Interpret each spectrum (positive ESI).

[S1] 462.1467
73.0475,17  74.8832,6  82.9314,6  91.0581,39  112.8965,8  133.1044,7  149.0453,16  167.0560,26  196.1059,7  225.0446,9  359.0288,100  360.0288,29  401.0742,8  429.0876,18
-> Reads as siloxane background ion. Eluted at 43.1 min. CE 30.

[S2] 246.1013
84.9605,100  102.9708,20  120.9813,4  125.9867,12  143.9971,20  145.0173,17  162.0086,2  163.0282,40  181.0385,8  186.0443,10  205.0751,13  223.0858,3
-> Reads as calcium adduct ion (CaC9H20NO4+). Eluted at 43.1 min. CE 30.

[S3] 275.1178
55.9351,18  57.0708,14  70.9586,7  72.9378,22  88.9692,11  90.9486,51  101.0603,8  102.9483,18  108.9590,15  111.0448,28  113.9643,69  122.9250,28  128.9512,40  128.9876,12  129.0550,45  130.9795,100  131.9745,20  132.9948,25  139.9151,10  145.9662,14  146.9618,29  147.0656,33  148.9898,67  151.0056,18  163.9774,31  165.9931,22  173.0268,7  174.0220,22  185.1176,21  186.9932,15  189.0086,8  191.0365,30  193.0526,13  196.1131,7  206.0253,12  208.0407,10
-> Reads as iron adduct ion (FeC11H25NO3+). Eluted at 43.2 min. CE 30.

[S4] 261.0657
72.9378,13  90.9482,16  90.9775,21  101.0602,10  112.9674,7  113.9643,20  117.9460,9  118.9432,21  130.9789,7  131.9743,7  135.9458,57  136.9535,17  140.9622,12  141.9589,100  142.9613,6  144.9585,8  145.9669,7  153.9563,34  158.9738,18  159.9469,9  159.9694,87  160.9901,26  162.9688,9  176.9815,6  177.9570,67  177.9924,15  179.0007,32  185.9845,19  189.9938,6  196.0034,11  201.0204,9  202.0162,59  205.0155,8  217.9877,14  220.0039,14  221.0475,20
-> Reads as iron adduct ion (FeC9H19NO4+). Eluted at 43.2 min. CE 30.

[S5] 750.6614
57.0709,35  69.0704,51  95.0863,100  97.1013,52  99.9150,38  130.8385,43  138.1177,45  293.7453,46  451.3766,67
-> Best ion formula, uncertain: C46H88NO6+. This scan alone may not settle the call. Eluted at 43.3 min. CE 30.

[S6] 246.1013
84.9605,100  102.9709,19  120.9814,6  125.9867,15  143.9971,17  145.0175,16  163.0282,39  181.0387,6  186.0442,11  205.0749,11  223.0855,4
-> Reads as calcium adduct ion (CaC9H20NO4+). Eluted at 43.4 min. CE 30.

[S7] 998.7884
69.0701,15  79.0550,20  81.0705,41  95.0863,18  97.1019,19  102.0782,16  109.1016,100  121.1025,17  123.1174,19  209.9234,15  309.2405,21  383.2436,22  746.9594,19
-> Unknown. Eluted at 43.4 min. CE 30.

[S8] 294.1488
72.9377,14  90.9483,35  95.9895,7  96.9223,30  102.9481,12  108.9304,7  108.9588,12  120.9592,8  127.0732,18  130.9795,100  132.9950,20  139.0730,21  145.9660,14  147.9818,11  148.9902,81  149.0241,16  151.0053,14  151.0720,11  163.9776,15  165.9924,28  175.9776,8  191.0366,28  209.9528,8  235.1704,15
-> Reads as iron adduct ion (FeC12H30O4+). Eluted at 43.4 min. CE 30.

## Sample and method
Species named by the depositors: Reticulitermes speratus
Instrument: Q Exactive
Sample: organism: Reticulitermes speratus; isolate: SQMC_MT552; sex: female; tissue: Secondary queen midgut content
Accession: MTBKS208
